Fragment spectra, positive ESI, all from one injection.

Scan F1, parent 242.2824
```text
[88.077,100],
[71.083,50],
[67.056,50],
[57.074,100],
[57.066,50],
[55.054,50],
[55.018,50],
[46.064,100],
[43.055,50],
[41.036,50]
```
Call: Composition C16H36N+; not identified further. A better scan would help confirm this. tR 1.6 min.

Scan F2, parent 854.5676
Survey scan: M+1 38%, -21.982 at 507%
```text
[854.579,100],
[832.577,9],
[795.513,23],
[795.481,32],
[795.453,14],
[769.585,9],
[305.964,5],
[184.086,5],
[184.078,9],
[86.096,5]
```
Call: Tentative composition C48H82NNaO8P+. This ion alone may not settle the call. tR 1.6 min.

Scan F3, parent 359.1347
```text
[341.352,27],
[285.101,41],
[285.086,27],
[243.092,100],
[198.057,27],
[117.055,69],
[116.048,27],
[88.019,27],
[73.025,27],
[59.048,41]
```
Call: Tentative composition C17H19N4O5+. Class: Pteridines and derivatives. Confidence 0.55. The spectrum may be mixed. tR 1.6 min.
Structure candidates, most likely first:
  Riboflavin, Cc1cc2nc3c(=O)[nH]c(=O)nc-3n(CC(O)C(O)C(O)CO)c2cc1C as [M+H-H2O]+ (30%)
  Cc1ccc2nc(-c3cn(C4CC(O)C(CO)O4)c(=O)[nH]c3=O)[nH]c2c1 as [M+H]+ (4%)
  something else (66%)

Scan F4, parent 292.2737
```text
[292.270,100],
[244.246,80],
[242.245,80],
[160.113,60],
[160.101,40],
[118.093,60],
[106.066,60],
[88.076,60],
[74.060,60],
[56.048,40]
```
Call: Small ions: 88.076 C4H10NO+, 74.060 C3H8NO+. tR 1.6 min.

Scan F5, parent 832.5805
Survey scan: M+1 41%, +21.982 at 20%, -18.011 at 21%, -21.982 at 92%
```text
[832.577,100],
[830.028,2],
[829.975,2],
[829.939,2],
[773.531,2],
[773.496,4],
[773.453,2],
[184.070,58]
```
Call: Tentative composition C48H83NO8P+. A better scan would help confirm this. tR 1.6 min.

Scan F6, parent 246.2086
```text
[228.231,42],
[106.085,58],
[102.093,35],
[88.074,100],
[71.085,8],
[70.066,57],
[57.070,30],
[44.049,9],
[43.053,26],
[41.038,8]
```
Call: Composition C13H28NO3+; not identified further. Confidence 0.97. The spectrum may be mixed. tR 1.6 min.

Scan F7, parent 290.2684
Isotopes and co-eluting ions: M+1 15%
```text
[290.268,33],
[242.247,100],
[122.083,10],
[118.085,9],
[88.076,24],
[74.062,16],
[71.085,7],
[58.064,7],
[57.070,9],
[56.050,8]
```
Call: [M+H]+ of C16H35NO3; a weak lead is N,N-bis(2-hydroxyethyl)dodecan-1-amine oxide, CCCCCCCCCCCC[N+]([O-])(CCO)CCO or something close to it. Confidence 0.51. tR 1.6 min.
Structure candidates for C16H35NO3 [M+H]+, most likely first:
  N,N-bis(2-hydroxyethyl)dodecan-1-amine oxide, CCCCCCCCCCCC[N+]([O-])(CCO)CCO (41%)
  something else (59%)

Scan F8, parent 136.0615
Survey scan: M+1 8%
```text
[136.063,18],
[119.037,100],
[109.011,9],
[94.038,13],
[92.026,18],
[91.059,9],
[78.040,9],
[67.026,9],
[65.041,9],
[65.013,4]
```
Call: Composition C5H6N5+; not identified further. A better scan would help confirm this. tR 1.6 min.

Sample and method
Organism: Homo sapiens
Acquired on: ABI Sciex 6600 TripleTOF
Study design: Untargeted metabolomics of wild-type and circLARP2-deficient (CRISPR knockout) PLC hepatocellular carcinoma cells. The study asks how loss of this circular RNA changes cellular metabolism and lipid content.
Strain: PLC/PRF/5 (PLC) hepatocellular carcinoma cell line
Material: Cultured cells
Genotype: wild type
Run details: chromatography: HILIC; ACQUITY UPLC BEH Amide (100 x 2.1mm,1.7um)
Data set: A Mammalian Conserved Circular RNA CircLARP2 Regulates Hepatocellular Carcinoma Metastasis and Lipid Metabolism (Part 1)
